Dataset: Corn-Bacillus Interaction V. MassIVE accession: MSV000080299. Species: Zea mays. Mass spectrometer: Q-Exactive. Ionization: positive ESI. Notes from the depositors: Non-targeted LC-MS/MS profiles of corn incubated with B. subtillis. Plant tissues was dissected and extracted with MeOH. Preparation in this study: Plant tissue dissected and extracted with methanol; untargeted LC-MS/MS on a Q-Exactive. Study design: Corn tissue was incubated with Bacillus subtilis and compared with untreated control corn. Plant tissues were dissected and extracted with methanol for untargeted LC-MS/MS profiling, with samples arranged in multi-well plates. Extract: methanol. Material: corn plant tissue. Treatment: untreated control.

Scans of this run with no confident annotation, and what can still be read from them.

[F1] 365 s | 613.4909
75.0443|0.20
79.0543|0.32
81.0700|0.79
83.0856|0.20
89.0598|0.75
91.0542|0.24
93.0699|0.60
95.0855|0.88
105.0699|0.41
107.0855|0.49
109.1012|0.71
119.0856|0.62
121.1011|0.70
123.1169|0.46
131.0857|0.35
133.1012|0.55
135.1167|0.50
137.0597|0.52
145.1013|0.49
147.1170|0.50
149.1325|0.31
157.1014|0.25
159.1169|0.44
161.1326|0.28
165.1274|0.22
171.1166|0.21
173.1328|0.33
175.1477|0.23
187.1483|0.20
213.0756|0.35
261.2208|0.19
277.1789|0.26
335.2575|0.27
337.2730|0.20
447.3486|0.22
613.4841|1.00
Tentative formulas, best first: C38H65N2O4+ (score 0.12, explains 96%). Small ions: 173.1328 C13H17+, 171.1166 C13H15+, 161.1326 C12H17+, 159.1169 C12H15+, 157.1014 C12H13+, 149.1325 C11H17+, 147.1170 C11H15+, 145.1013 C11H13+, 135.1167 C10H15+, 133.1012 C10H13+, 131.0857 C10H11+, 123.1169 C9H15+, 119.0856 C9H11+, 109.1012 C8H13+, 107.0855 C8H11+, 105.0699 C8H9+, 95.0855 C7H11+, 93.0699 C7H9+, 91.0542 C7H7+, 89.0598 C4H9O2+, 83.0856 C6H11+, 81.0700 C6H9+, 79.0543 C6H7+, 75.0443 C3H7O2+.

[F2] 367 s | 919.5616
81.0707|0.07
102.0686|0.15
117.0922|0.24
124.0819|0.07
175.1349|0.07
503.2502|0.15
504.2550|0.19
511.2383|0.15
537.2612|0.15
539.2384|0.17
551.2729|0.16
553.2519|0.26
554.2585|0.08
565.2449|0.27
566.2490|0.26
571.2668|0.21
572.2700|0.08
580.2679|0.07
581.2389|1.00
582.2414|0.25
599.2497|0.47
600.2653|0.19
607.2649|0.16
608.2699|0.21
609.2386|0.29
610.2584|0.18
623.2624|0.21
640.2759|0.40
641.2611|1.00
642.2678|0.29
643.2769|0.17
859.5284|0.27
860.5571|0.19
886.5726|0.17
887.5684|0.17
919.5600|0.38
Small ions: 81.0707 C6H9+.

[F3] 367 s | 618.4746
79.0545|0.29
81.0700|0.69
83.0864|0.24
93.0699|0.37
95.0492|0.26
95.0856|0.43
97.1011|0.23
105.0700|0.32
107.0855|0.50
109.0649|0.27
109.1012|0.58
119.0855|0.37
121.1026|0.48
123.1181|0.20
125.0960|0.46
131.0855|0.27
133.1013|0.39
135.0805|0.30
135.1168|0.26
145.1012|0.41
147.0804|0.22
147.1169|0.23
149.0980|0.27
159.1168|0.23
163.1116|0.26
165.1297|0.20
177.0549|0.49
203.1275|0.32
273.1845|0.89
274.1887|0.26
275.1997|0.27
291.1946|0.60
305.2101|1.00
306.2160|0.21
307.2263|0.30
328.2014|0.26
Tentative formulas, best first: C37H64NO6+ (score 0.52, explains 91%). Under C37H64NO6+: peaks explained: 307.2263 C19H31O3+, 305.2101 C19H29O3+, 291.1946 C18H27O3+, 275.1997 C18H27O2+, 273.1845 C18H25O2+, 203.1275 C10H19O4+, 177.0549 C10H9O3+, 163.1116 C11H15O+, 159.1168 C12H15+, 147.1169 C11H15+, 147.0804 C10H11O+, 145.1012 C11H13+, 135.1168 C10H15+, 135.0805 C9H11O+, 133.1013 C10H13+, 131.0855 C10H11+, 125.0960 C8H13O+, 119.0855 C9H11+, 109.1012 C8H13+, 109.0649 C7H9O+, 107.0855 C8H11+, 105.0700 C8H9+, 97.1011 C7H13+, 95.0856 C7H11+, 95.0492 C6H7O+, 93.0699 C7H9+, 83.0864 C6H11+, 81.0700 C6H9+, 79.0545 C6H7+.

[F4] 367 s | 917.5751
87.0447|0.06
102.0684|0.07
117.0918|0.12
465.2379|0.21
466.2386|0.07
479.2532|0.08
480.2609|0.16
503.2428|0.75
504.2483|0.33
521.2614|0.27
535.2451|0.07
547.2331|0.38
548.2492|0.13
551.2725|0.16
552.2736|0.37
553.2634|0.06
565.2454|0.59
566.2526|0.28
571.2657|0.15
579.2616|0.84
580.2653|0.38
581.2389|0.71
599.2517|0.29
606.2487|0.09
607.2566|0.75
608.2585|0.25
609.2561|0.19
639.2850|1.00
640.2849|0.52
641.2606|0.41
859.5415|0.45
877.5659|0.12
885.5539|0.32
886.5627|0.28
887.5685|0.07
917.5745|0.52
Small ions: 117.0918 C6H13O2+, 87.0447 C4H7O2+.

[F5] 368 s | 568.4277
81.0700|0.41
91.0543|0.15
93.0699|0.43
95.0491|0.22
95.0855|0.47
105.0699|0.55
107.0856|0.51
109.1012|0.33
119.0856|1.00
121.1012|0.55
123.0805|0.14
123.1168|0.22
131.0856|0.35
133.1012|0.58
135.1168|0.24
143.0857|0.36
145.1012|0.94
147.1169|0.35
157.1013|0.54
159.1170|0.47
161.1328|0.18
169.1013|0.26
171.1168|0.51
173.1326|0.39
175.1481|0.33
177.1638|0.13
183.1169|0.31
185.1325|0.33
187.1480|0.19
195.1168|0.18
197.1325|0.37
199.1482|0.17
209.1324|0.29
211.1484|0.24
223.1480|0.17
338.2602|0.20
Tentative formulas, best first: C36H59NO2P+ (score 0.10, explains 100%). Small ions: 173.1326 C13H17+, 171.1168 C13H15+, 169.1013 C13H13+, 161.1328 C12H17+, 159.1170 C12H15+, 157.1013 C12H13+, 147.1169 C11H15+, 145.1012 C11H13+, 143.0857 C11H11+, 135.1168 C10H15+, 133.1012 C10H13+, 131.0856 C10H11+, 123.1168 C9H15+, 119.0856 C9H11+, 109.1012 C8H13+, 107.0856 C8H11+, 105.0699 C8H9+, 95.0855 C7H11+, 93.0699 C7H9+, 91.0543 C7H7+, 81.0700 C6H9+.

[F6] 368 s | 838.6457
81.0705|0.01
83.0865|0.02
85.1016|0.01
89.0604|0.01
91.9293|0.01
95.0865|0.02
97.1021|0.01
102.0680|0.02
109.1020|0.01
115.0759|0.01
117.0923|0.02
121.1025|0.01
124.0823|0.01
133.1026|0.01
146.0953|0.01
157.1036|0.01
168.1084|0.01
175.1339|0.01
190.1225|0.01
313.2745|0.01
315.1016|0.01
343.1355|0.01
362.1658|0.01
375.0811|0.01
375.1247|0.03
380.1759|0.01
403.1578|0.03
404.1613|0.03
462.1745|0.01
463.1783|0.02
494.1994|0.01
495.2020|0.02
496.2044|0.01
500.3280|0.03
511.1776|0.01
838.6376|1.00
Small ions: 115.0759 C6H11O2+, 109.1020 C8H13+, 97.1021 C7H13+, 95.0865 C7H11+, 89.0604 C4H9O2+, 85.1016 C6H13+, 83.0865 C6H11+, 81.0705 C6H9+.

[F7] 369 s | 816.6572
79.0544|0.07 "C6H7+"
81.0701|0.17 "C6H9+"
83.0857|0.09 "C6H11+"
90.0551|0.05 "C3H8NO2+"
91.0550|0.06 "C7H7+"
93.0699|0.09 "C7H9+"
95.0855|0.17 "C7H11+"
97.1012|0.07 "C7H13+"
105.0699|0.07 "C8H9+"
107.0856|0.09 "C8H11+"
109.1013|0.09 "C8H13+"
119.0855|0.10 "C9H11+"
121.1012|0.10
123.1169|0.05 "C9H15+"
133.1010|0.09 "C10H13+"
135.1170|0.07 "C10H15+"
147.1170|0.06 "C11H15+"
245.2261|0.11 "C18H29+"
250.2527|0.06 "C17H32N+"
262.2526|0.69 "C18H32N+"
263.2392|0.07
263.2612|0.11
280.2630|0.54 "C18H34NO+"
281.2669|0.12
298.2734|0.24 "C18H36NO2+"
299.2775|0.05
356.3527|0.08 "C22H46NO2+"
447.3462|0.05 "C28H47O4+"
600.5748|0.05
618.5826|0.22 "C40H76NO3+ loss of C6H14O7"
619.5862|0.11
636.5927|1.00 "C40H78NO4+ loss of C6H12O6"
637.5960|0.55
638.5985|0.09
654.6023|0.26 "C40H80NO5+ loss of C6H10O5"
655.6061|0.15 "C44H79O3+ loss of C2H11NO7"
A weak lead: HexCer 40:1;O4, C46H89NO10, [M+H]+.

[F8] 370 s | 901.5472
471.2195|0.05
499.2124|0.21
500.2200|0.08
501.2313|0.06 "C32H29N4O2+"
517.2230|0.20
518.2276|0.08
529.2230|0.18
530.2264|0.08
545.2178|0.86 "C33H29N4O4+"
546.2209|0.33
547.2257|0.05
555.2020|0.05
563.2261|0.05 "C33H31N4O5+"
573.2131|0.21 "C34H29N4O5+"
574.2159|0.09
605.2392|1.00 "C35H33N4O6+"
606.2423|0.44
607.2459|0.07
621.2350|0.04 "C35H33N4O7+"
622.2389|0.06
623.2493|0.22 "C35H35N4O7+"
624.2526|0.10
Ion C55H73N4O7+, likely [M+H]+ of C55H72N4O7; structure open. Class: Tetrapyrroles and derivatives.
Candidates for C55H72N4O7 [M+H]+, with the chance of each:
- C=Cc1c(C)c2cc3nc(c4c5[nH]c(cc6nc(cc1[nH]2)C(C=O)=C6CC)c(C)c5C(=O)C4(O)C(=O)OC)C(CCC(=O)OCC=C(C)CCCC(C)CCCC(C)CCCC(C)C)C3C (30%)
- none of these (70%)

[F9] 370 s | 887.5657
459.2161|0.22
460.2210|0.15 "C27H30N3O4+"
461.2307|0.07 "C29H33O5+"
473.2331|0.58
474.2364|0.22
487.2492|0.23
488.2535|0.10
515.2441|0.43
516.2473|0.18
531.2382|0.05 "C33H31N4O3+"
533.2551|0.07 "C33H33N4O3+"
547.2728|0.12 "C34H35N4O3+"
548.2799|0.06 "C36H38NO4+"
549.2500|0.13 "C33H33N4O4+"
550.2491|0.04
575.2651|1.00 "C35H35N4O4+"
576.2686|0.42
577.2726|0.08
591.2596|0.04 "C35H35N4O5+"
593.2792|0.06 "C35H37N4O5+"
608.2607|0.07
609.2702|0.17 "C35H37N4O6+"
610.2740|0.07
826.5383|0.05
827.5415|0.06
869.5596|0.05 "C55H73N4O5+ loss of H2O"
870.5604|0.07
887.5614|0.34 "C55H75N4O6+ precursor"
Tentative composition C55H75N4O6+.

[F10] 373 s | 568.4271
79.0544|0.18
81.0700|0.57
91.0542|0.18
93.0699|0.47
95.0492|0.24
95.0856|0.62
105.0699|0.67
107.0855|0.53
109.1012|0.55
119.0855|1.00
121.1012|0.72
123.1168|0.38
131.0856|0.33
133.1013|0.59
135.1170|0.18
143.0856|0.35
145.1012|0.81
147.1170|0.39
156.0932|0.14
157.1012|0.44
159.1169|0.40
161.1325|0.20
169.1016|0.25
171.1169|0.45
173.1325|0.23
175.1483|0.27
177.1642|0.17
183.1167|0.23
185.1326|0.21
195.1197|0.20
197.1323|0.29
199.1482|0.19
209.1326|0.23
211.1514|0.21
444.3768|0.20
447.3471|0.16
Tentative formulas, best first: C36H59NO2P+ (score 0.08, explains 100%). Small ions: 173.1325 C13H17+, 171.1169 C13H15+, 169.1016 C13H13+, 161.1325 C12H17+, 159.1169 C12H15+, 157.1012 C12H13+, 147.1170 C11H15+, 145.1012 C11H13+, 143.0856 C11H11+, 135.1170 C10H15+, 133.1013 C10H13+, 131.0856 C10H11+, 123.1168 C9H15+, 119.0855 C9H11+, 109.1012 C8H13+, 107.0855 C8H11+, 105.0699 C8H9+, 95.0856 C7H11+, 93.0699 C7H9+, 91.0542 C7H7+, 81.0700 C6H9+, 79.0544 C6H7+.

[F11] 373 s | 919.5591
450.2121|0.05 "C23H32NO8+"
495.2414|0.06
497.2625|0.05
503.2469|0.05
504.2496|0.05 "C29H34N3O5+"
511.2336|0.07
525.2118|0.13 "C30H29N4O5+"
526.2281|0.05
539.2294|0.08 "C31H31N4O5+"
554.2543|0.05 "C34H36NO6+"
565.2448|0.07 "C33H33N4O5+"
566.2457|0.05
567.2257|0.05 "C32H31N4O6+"
571.2553|0.15 "C32H35N4O6+"
572.2571|0.07
580.2650|0.06 "C31H38N3O8+"
581.2393|1.00 "C33H33N4O6+"
582.2427|0.43
583.2487|0.08
585.2333|0.06 "C32H33N4O7+"
599.2495|0.48 "C33H35N4O7+"
600.2534|0.17
607.2674|0.05 "C38H39O7+"
609.2372|0.09 "C34H33N4O7+"
623.2628|0.05 "C38H39O8+"
640.2861|0.09
641.2625|0.19 "C35H37N4O8+"
642.2621|0.08
643.2755|0.08 "C35H39N4O8+"
859.5372|0.37 "C53H71N4O6+ loss of C2H4O2"
860.5405|0.37 "C53H72N4O6+•"
861.5440|0.12
877.5519|0.13 "C53H73N4O7+ loss of C2H2O"
878.5510|0.10
887.5588|0.06
919.5694|0.10
Tentative composition C55H75N4O8+. This ion alone may not settle the call.

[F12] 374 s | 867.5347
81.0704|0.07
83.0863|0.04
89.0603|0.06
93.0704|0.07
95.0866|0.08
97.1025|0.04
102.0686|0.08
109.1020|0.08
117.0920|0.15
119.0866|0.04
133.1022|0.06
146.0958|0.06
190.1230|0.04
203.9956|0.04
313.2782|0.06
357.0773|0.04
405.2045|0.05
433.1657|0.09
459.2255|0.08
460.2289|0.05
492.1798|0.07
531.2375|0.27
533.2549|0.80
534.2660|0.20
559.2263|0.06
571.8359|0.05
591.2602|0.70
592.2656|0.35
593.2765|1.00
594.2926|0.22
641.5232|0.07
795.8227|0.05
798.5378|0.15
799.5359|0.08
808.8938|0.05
Small ions: 146.0958 C10H12N+, 117.0920 C6H13O2+, 109.1020 C8H13+, 93.0704 C7H9+, 89.0603 C4H9O2+, 81.0704 C6H9+.

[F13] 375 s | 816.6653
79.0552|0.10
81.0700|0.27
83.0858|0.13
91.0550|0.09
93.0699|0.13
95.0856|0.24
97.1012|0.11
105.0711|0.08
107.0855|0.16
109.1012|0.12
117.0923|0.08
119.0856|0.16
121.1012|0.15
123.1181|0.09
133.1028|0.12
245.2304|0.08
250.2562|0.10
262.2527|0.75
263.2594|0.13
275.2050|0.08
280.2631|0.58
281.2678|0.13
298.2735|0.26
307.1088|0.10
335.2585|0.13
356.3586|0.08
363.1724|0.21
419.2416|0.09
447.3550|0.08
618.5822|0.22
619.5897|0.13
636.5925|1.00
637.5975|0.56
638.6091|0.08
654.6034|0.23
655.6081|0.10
Small ions: 119.0856 C9H11+, 109.1012 C8H13+, 107.0855 C8H11+, 97.1012 C7H13+, 95.0856 C7H11+, 93.0699 C7H9+, 91.0550 C7H7+, 83.0858 C6H11+, 81.0700 C6H9+, 79.0552 C6H7+.

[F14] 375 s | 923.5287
551.2053|0.65
552.2081|0.28
553.2099|0.04
556.1952|0.12
569.2161|0.14
570.2161|0.04
595.1943|0.16 "C34H28N4NaO5+"
596.1984|0.05
601.2419|0.10
602.2458|0.05
627.2208|0.15 "C35H32N4NaO6+"
628.2238|0.07
629.2242|0.16 "C36H34N2NaO7+"
645.2316|1.00
646.2344|0.43
647.2365|0.08
923.5297|0.32 "C55H72N4NaO7+ precursor"
Ion C55H72N4NaO7+, likely [M+Na]+ of C55H72N4O7; structure open. This ion alone may not settle the call.

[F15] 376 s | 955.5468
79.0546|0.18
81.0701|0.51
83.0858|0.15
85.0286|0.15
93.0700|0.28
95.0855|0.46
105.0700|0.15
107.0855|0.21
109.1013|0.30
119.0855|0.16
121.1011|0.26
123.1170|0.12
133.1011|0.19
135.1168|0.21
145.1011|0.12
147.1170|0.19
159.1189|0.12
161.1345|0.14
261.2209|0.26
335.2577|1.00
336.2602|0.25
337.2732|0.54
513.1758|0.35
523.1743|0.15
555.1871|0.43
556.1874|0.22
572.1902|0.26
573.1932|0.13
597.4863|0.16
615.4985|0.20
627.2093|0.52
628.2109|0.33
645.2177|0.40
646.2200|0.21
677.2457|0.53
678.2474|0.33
Small ions: 147.1170 C11H15+, 145.1011 C11H13+, 135.1168 C10H15+, 133.1011 C10H13+, 123.1170 C9H15+, 119.0855 C9H11+, 109.1013 C8H13+, 107.0855 C8H11+, 105.0700 C8H9+, 95.0855 C7H11+, 93.0700 C7H9+, 85.0286 C4H5O2+, 83.0858 C6H11+, 81.0701 C6H9+, 79.0546 C6H7+.

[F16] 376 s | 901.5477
499.2123|0.15
500.2186|0.05
517.2228|0.13
518.2275|0.06
529.2225|0.16
530.2263|0.06
545.2179|0.74 "C33H29N4O4+"
546.2211|0.30
547.2232|0.05
555.1974|0.04
563.2262|0.04 "C33H31N4O5+"
573.2132|0.21 "C34H29N4O5+"
574.2164|0.08
605.2393|1.00 "C35H33N4O6+"
606.2424|0.45
607.2463|0.06
622.2392|0.04
623.2490|0.21 "C35H35N4O7+"
624.2526|0.09
Ion C55H73N4O7+, likely [M+H]+ of C55H72N4O7; structure open. Class: Tetrapyrroles and derivatives.
Candidates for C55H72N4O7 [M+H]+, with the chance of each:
- C=Cc1c(C)c2cc3nc(c4c5[nH]c(cc6nc(cc1[nH]2)C(C=O)=C6CC)c(C)c5C(=O)C4(O)C(=O)OC)C(CCC(=O)OCC=C(C)CCCC(C)CCCC(C)CCCC(C)C)C3C (30%)
- none of these (70%)
